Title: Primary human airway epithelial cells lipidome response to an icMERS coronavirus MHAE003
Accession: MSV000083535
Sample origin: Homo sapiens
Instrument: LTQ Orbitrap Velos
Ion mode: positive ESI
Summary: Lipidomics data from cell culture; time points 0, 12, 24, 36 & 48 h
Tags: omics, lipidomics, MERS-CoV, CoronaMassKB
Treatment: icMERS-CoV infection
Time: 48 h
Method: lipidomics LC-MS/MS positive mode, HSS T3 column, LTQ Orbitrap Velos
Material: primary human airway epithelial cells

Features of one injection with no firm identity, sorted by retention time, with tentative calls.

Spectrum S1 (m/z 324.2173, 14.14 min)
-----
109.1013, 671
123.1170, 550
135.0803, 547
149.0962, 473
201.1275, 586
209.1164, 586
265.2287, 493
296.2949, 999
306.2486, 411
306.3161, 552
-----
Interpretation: Ion formula probably C18H30NO4+. This scan alone may not settle the call. Estimated probability 0.89.
Peaks:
109.1013 = C8H13+
123.1170 = C9H15+
135.0803 = C9H11O+
149.0962 = C10H13O+
209.1164 = C12H17O3+

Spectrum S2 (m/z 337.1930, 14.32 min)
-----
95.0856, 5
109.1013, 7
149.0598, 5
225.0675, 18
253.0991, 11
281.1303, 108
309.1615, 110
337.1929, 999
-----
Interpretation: Tentative formulas, best first: C21H25N2O2+, score 0.11. Mass differences fit C2H4 to 309.1615, C4H8 to 281.1303. Low-mass fragments fit 109.1013 C8H13+.

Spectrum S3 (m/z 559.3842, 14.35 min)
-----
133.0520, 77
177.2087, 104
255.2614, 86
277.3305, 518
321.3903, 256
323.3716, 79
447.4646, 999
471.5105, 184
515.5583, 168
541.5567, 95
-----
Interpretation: The ion is C30H55O9+. This scan alone may not settle the call. Much of the strong signal is not assigned to this ion.

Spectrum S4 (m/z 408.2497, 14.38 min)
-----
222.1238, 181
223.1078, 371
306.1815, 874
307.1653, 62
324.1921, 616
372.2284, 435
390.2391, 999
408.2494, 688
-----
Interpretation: Ion formula probably C21H34N3O5+. Estimated probability 0.83.
Peaks:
222.1238 = C11H16N3O2+
223.1078 = C11H15N2O3+
306.1815 = C16H24N3O3+
307.1653 = C16H23N2O4+
324.1921 = C16H26N3O4+ (loss of C5H8O)
372.2284 = C21H30N3O3+ (loss of 2 H2O)
390.2391 = C21H32N3O4+ (loss of H2O)
408.2494 = C21H34N3O5+ (precursor)

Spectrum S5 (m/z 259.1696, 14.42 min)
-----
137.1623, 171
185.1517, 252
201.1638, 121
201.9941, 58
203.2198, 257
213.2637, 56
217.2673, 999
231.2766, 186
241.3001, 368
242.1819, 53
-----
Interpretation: The ion is C17H23O2+. This scan alone may not settle the call. Much of the strong signal is not assigned to this ion.

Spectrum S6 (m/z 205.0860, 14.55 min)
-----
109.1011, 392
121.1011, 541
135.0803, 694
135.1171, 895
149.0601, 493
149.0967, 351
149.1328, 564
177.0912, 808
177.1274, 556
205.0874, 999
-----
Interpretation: Ion formula probably C12H13O3+.

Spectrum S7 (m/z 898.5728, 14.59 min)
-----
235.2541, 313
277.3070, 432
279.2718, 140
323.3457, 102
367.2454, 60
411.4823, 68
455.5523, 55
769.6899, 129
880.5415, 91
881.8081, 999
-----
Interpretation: The ion is C44H84NO17+. This scan alone may not settle the call. Much of the strong signal is not assigned to this ion.

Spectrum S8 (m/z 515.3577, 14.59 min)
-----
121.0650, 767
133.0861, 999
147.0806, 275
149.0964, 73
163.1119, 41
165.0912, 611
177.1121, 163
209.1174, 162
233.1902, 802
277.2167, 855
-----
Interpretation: [M+H]+ of C28H50O8; best candidate, uncertain: CC(C)(C)CC(C)(C)c1ccc(OCCOCCOCCOCCOCCOCCOCCO)cc1. Likely class: Benzene and substituted derivatives. Estimated probability 0.67.
Peaks:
121.0650 = C8H9O+
147.0806 = C10H11O+
149.0964 = C10H13O+
163.1119 = C11H15O+
165.0912 = C10H13O2+
209.1174 = C12H17O3+
233.1902 = C16H25O+
277.2167 = C18H29O2+
Ranked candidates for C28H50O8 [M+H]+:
CC(C)(C)CC(C)(C)c1ccc(OCCOCCOCCOCCOCCOCCOCCO)cc1 (0.67)
CCCCCCCCc1ccc(OCCOCCOCCOCCOCCOCCOCCO)cc1 (0.03)
other (0.30)

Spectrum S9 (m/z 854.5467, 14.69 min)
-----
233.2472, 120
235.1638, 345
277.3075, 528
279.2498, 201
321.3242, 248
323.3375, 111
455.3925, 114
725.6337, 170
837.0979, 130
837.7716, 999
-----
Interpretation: The ion is C42H80NO16+. This scan alone may not settle the call. Much of the strong signal is not assigned to this ion.

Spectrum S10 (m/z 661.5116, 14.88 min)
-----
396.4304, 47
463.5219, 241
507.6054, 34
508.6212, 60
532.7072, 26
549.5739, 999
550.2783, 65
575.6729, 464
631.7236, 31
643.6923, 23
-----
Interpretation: Likely inorganic or metal-containing ion. Estimated probability 0.80.

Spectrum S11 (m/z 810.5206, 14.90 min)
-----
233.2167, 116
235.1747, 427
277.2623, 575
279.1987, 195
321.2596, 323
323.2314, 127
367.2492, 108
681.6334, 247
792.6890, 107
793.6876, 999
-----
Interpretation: The ion is C40H76NO15+. This scan alone may not settle the call. Much of the strong signal is not assigned to this ion.

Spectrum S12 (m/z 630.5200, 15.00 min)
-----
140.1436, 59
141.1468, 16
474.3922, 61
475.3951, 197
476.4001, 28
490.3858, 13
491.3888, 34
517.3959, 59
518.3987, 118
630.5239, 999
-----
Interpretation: Likely inorganic or metal-containing ion. This scan alone may not settle the call. Estimated probability 0.78.

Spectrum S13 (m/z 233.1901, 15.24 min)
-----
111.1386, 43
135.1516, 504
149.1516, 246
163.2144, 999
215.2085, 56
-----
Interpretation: The ion is C16H25O+. This scan alone may not settle the call. Much of the strong signal is not assigned to this ion.

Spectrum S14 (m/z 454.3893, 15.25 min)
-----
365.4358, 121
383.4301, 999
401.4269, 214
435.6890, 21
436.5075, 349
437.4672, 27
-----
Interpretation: Ion formula probably C27H52NO4+. This scan alone may not settle the call. Much of the strong signal is not assigned to this ion.

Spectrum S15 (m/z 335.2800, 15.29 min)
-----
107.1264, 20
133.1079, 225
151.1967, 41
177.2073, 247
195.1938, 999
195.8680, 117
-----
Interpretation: The ion is C18H39O5+. This scan alone may not settle the call.

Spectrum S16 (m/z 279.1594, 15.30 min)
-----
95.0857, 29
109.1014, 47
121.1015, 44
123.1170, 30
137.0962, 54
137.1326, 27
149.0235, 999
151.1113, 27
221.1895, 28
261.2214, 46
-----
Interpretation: Likely formula C16H22O4 ([M+H]+, ion C16H23O4+). Likely class: Benzene and substituted derivatives. Estimated probability 0.95.
Peaks:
109.1014 = C8H13+
121.1015 = C9H13+
137.0962 = C9H13O+
149.0235 = C8H5O3+
Ranked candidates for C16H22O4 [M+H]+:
Dibutyl phthalate, CCCCOC(=O)c1ccccc1C(=O)OCCCC (0.30)
Diisobutyl phthalate, CC(C)COC(=O)c1ccccc1C(=O)OCC(C)C (0.07)
MEHP, CCCCC(CC)COC(=O)c1ccccc1C(=O)O (0.05)
other (0.58)

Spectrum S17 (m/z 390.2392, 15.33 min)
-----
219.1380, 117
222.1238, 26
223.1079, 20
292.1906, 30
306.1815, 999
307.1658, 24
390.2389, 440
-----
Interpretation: Likely formula C21H31N3O4 ([M+H]+, ion C21H32N3O4+). Estimated probability 0.76.
Peaks:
219.1380 = C14H19O2+
306.1815 = C16H24N3O3+ (loss of C5H8O)
390.2389 = C21H32N3O4+ (precursor)

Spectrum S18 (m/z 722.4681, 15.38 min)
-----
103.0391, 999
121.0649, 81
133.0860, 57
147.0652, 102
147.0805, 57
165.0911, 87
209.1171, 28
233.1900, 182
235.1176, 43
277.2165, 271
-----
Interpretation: [M+NH4]+ of C36H64O13; best candidate, uncertain: CC(C)(C)CC(C)(C)c1ccc(OCCOCCOCCOCCOCCOCCOCCOCCOCCOCCOCC(=O)O)cc1. Estimated probability 0.54.
Peaks:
103.0391 = C4H7O3+
121.0649 = C8H9O+
133.0860 = C6H13O3+
147.0652 = C6H11O4+
147.0805 = C10H11O+
165.0911 = C10H13O2+
233.1900 = C16H25O+
235.1176 = C10H19O6+
277.2165 = C18H29O2+
Ranked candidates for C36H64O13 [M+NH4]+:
CC(C)(C)CC(C)(C)c1ccc(OCCOCCOCCOCCOCCOCCOCCOCCOCCOCCOCC(=O)O)cc1 (0.54)
CCCCCCCCc1ccc(OCCOCCOCCOCCOCCOCCOCCOCCOCCOCCOCC(=O)O)cc1 (0.14)
other (0.32)

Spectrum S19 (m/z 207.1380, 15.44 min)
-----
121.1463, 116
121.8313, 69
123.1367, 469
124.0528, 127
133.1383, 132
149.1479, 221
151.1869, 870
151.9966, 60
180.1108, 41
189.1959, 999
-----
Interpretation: The ion is C13H19O2+. This scan alone may not settle the call. Much of the strong signal is not assigned to this ion.

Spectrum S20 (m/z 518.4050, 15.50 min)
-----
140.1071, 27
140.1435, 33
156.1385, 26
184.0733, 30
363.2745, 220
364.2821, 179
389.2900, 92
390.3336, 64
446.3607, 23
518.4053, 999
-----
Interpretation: Tentative formulas, best first: C28H56NO7+, score 0.37. Low-mass fragments fit 140.1435 C9H18N+.

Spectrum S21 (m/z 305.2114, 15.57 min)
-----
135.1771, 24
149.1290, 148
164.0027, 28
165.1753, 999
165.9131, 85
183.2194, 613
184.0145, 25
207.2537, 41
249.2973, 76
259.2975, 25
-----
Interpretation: The ion is C19H29O3+. This scan alone may not settle the call. Much of the strong signal is not assigned to this ion.

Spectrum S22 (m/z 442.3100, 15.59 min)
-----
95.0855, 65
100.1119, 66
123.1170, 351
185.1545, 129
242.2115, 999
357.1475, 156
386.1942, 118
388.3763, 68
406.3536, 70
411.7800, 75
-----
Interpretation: Low-mass fragments fit 123.1170 C9H15+, 100.1119 C6H14N+, 95.0855 C7H11+.

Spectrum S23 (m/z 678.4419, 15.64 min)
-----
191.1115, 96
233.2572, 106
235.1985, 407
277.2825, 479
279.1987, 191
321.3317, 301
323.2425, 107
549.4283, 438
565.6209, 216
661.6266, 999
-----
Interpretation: The ion is C34H64NO12+. This scan alone may not settle the call. Much of the strong signal is not assigned to this ion.

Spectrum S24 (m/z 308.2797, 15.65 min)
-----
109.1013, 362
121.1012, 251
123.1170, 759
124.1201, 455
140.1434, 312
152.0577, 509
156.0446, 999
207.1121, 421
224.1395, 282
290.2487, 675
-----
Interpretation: No annotation.

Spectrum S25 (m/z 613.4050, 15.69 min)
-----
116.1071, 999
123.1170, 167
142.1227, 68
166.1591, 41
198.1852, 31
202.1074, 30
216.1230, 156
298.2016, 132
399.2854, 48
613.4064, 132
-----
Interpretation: Likely formula C32H56N2O9 ([M+H]+, ion C32H57N2O9+). Estimated probability 0.77.
Peaks:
116.1071 = C6H14NO+
123.1170 = C9H15+
142.1227 = C8H16NO+
166.1591 = C11H20N+
216.1230 = C10H18NO4+
298.2016 = C16H28NO4+
399.2854 = C21H39N2O5+
613.4064 = C32H57N2O9+ (precursor)

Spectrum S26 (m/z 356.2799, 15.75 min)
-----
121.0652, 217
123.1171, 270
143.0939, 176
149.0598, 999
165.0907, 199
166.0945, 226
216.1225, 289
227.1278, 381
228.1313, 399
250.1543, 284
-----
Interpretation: Ion formula probably C20H38NO4+. This scan alone may not settle the call. Estimated probability 0.78.
Peaks:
121.0652 = C8H9O+
123.1171 = C9H15+
149.0598 = C9H9O2+
165.0907 = C10H13O2+
216.1225 = C10H18NO4+
227.1278 = C12H19O4+

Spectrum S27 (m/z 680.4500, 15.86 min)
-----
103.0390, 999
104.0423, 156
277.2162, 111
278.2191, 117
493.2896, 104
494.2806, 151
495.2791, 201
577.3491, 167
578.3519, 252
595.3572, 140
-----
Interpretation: Ion formula probably C34H64NO12+. The selected precursor is its M+2 isotope peak. Estimated probability 0.57.

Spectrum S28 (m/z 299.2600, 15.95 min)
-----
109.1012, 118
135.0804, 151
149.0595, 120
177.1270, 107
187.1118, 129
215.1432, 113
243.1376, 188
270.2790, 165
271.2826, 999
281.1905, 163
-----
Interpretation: Low-mass fragments fit 109.1012 C8H13+.

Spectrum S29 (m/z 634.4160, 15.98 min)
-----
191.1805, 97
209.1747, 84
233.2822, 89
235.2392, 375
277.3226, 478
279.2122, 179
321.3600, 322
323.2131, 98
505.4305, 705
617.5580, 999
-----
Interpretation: The ion is C32H60NO11+. This scan alone may not settle the call. Much of the strong signal is not assigned to this ion.

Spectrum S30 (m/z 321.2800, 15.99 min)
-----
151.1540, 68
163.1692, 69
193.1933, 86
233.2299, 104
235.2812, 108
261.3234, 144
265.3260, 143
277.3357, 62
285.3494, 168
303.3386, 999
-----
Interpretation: The ion is C21H37O2+. This scan alone may not settle the call. Much of the strong signal is not assigned to this ion.

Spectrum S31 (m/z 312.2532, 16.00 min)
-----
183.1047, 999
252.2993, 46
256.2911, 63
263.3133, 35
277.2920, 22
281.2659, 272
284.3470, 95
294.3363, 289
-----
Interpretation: Ion formula probably C18H34NO3+. This scan alone may not settle the call. Much of the strong signal is not assigned to this ion.

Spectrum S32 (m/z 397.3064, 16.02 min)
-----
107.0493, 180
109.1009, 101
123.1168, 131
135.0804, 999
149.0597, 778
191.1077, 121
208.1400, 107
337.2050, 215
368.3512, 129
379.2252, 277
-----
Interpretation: Low-mass fragments fit 123.1168 C9H15+, 109.1009 C8H13+.

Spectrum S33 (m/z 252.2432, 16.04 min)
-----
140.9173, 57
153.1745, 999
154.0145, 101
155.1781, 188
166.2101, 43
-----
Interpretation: The ion is C15H30N3+. This scan alone may not settle the call. Much of the strong signal is not assigned to this ion.

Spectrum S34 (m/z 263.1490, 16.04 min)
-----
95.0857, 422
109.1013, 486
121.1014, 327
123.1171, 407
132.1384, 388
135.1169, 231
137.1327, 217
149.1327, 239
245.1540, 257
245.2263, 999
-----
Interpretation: Low-mass fragments fit 132.1384 C7H18NO+, 123.1171 C9H15+, 109.1013 C8H13+, 95.0857 C7H11+.
